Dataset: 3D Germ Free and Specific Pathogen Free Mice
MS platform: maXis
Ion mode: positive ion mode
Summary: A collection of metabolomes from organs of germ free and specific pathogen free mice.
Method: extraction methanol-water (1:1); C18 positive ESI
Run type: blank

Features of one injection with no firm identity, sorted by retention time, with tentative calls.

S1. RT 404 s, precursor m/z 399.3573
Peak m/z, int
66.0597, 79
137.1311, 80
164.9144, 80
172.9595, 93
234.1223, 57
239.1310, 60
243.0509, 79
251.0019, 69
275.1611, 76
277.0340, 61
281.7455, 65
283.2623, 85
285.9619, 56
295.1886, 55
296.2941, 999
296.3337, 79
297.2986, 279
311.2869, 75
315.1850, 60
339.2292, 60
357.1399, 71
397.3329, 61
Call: Ion C23H47N2O3+, likely [M+H]+ of C23H46N2O3; structure open.
Structure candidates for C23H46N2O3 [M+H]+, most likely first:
- 0.50 pendecamaine, CCCCCCCCCCCCCCCC(=O)NCCC[N+](C)(C)CC(=O)[O-]
- 0.50 none of these
Annotated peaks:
- 283.2623 = C18H35O2+
- 296.2941 = C19H38NO+

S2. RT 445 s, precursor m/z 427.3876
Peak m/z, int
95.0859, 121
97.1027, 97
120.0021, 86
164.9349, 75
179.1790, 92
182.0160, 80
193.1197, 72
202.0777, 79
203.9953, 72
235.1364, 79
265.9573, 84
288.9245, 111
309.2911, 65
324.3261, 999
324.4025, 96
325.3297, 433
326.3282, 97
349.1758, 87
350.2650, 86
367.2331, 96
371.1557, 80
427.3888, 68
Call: Ion formula probably C25H51N2O3+.
Structure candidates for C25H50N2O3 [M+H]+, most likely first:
- 0.29 carboxymethyl-dimethyl-[3-(octadecanoylamino)propyl]azanium, CCCCCCCCCCCCCCCCCC(=O)NCCC[N+](C)(C)CC(=O)[O-]
- 0.05 CC(C)CCCCCCCCCCCCCCC(=O)NCCC[N+](C)(C)CC(=O)[O-]
- 0.66 none of these
Annotated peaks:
- 95.0859 = C7H11+
- 179.1790 = C13H23+
- 309.2911 = C19H37N2O+
- 324.3261 = C21H42NO+
- 427.3888 = C25H51N2O3+ precursor

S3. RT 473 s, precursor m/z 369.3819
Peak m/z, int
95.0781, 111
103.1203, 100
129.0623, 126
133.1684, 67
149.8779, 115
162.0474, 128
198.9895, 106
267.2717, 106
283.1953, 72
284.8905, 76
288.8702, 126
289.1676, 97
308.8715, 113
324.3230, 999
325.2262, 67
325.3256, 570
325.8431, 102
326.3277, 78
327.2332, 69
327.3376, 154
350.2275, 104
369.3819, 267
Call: Ion formula C23H49N2O+; adduct and structure open. A better scan would help confirm this.

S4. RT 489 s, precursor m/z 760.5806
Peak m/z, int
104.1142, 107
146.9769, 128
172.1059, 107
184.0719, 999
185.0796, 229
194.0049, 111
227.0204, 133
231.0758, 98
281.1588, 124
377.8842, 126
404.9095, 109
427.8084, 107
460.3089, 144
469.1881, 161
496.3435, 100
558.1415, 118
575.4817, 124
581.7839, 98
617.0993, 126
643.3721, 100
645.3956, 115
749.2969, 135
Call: Ion formula C42H83NO8P+; adduct and structure open. A better scan would help confirm this.

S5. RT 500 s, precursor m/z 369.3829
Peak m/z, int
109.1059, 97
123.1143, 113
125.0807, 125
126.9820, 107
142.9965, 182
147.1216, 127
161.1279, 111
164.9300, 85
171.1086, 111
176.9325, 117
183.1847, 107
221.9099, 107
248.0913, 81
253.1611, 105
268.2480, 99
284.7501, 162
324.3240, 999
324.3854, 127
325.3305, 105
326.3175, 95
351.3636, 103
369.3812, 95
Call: Ion formula C23H49N2O+; adduct and structure open. A better scan would help confirm this.

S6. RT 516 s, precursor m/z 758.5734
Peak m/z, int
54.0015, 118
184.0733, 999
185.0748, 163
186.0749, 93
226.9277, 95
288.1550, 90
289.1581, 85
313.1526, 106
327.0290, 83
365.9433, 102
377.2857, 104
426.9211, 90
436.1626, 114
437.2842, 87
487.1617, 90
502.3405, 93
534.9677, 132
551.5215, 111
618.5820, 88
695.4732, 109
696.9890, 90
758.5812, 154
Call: Likely the lipid PC 34:2 (C42H80NO8P, [M+H]+). A better scan would help confirm this.
Annotated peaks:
- 184.0733 = C5H15NO4P+
- 377.2857 = C27H37O+
- 551.5215 = C39H67O+
- 618.5820 = C40H76NO3+

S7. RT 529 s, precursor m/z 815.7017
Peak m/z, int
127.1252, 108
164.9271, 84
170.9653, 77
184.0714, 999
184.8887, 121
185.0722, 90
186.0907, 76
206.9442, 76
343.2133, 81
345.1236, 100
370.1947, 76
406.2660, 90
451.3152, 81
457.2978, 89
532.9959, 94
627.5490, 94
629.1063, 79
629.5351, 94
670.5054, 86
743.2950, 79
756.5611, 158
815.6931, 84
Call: Ion formula probably C47H96N2O6P+.

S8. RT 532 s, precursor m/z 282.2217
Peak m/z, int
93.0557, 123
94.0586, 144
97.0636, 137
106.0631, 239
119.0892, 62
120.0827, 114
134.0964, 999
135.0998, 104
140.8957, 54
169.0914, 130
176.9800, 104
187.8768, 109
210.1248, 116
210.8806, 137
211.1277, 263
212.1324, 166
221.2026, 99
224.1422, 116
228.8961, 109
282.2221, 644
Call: Ion C20H28N+, likely [M+H]+ of C20H27N; structure open. Much of the strong signal is not assigned to this ion.

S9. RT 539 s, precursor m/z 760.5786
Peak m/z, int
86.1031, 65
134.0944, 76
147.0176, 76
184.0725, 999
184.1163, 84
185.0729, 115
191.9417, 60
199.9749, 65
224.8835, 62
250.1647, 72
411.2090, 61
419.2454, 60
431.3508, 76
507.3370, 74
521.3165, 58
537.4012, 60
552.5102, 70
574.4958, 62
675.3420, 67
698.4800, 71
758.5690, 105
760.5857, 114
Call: Likely the lipid PC 34:1 (C42H82NO8P, [M+H]+). A better scan would help confirm this.
Annotated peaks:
- 184.0725 = C5H15NO4P+
- 250.1647 = C11H24NO5+
- 574.4958 = C33H69NO4P+
- 760.5857 = C42H83NO8P+ precursor

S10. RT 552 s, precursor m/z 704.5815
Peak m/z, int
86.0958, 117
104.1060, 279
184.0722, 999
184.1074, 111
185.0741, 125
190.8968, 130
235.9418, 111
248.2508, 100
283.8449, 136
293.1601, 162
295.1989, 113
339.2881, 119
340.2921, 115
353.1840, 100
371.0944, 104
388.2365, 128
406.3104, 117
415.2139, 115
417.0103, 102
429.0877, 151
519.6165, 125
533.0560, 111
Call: Unassigned.

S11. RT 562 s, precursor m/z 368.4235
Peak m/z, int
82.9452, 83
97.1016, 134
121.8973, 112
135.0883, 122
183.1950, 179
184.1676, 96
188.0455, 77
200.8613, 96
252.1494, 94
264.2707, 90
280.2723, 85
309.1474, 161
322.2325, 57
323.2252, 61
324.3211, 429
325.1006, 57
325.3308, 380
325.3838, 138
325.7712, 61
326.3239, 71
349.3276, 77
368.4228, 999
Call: Ion formula probably C25H54N+. A better scan would help confirm this.

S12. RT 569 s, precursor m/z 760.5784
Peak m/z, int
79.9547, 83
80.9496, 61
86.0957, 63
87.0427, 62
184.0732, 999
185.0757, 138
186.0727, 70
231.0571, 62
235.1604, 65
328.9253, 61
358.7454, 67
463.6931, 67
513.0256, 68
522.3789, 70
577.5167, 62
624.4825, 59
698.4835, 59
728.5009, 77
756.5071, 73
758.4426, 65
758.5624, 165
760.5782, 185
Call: Not annotated.

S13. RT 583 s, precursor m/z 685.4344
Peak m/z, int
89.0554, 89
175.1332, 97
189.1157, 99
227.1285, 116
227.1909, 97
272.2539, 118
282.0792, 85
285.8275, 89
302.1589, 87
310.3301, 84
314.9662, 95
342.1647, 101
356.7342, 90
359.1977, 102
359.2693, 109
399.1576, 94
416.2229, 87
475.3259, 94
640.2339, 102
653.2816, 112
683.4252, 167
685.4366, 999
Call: Ion formula C42H63NaO4P+; adduct and structure open. Another ion of the same compound would help confirm this.

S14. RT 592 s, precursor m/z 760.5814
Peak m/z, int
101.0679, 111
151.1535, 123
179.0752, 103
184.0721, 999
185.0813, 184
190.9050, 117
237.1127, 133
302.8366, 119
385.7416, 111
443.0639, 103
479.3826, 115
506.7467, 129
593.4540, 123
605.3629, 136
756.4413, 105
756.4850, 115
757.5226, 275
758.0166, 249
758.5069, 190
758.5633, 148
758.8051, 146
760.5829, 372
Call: Ion formula probably C42H83NO8P+.

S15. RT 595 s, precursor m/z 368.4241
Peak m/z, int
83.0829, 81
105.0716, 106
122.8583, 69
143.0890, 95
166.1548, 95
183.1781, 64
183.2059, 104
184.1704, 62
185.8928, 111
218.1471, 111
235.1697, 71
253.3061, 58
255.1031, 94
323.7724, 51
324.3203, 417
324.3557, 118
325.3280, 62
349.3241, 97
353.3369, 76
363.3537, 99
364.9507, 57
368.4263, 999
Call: Ion formula probably C25H54N+. A better scan would help confirm this.

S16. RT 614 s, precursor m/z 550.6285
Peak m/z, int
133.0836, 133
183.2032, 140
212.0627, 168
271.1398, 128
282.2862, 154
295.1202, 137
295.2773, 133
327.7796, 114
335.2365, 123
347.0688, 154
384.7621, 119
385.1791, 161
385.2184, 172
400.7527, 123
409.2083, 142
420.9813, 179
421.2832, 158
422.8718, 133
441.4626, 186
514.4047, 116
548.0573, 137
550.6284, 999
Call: Ion formula probably C38H80N+. Much of the strong signal is not assigned to this ion.

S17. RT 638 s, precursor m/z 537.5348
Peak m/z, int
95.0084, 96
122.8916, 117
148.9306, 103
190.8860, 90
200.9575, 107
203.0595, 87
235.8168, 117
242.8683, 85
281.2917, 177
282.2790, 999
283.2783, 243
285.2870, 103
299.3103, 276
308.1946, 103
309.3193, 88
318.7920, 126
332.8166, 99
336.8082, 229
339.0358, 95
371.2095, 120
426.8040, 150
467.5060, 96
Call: Ion C34H69N2O2+, likely [M+H]+ of C34H68N2O2; structure open. Much of the strong signal is not assigned to this ion.

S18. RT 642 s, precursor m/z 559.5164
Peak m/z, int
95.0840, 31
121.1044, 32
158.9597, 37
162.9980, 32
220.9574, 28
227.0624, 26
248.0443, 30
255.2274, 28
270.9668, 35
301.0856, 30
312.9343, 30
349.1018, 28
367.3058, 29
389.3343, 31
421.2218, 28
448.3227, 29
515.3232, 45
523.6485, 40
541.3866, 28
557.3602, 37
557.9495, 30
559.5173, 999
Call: Ion formula probably C34H68N2NaO2+. Another ion of the same compound would help confirm this.

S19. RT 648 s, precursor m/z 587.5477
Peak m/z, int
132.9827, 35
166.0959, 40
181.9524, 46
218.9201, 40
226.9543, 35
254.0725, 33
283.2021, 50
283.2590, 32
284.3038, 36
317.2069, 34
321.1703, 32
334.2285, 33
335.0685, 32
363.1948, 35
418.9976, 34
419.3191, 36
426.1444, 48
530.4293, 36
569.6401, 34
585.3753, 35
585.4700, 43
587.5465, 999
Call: Ion formula probably C36H72N2NaO2+. Another ion of the same compound would help confirm this.

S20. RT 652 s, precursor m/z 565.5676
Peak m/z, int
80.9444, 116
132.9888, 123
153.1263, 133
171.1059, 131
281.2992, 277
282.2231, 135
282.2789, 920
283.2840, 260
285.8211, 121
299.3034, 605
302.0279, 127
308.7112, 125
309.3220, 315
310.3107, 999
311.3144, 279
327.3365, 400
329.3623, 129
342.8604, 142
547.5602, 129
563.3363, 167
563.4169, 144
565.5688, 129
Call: Ion formula probably C36H73N2O2+.

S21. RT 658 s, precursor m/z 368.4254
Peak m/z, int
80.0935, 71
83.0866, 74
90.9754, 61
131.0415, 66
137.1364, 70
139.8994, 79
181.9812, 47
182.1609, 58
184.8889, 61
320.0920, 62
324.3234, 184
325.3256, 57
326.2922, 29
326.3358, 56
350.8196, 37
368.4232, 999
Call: Ion formula probably C25H54N+. A better scan would help confirm this.

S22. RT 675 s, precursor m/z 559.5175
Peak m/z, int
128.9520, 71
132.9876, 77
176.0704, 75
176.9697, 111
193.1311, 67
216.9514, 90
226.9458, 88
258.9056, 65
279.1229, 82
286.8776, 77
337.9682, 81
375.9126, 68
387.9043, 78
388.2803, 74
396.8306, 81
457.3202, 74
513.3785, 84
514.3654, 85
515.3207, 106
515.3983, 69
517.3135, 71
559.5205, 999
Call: Ion formula probably C34H68N2NaO2+. Another ion of the same compound would help confirm this.
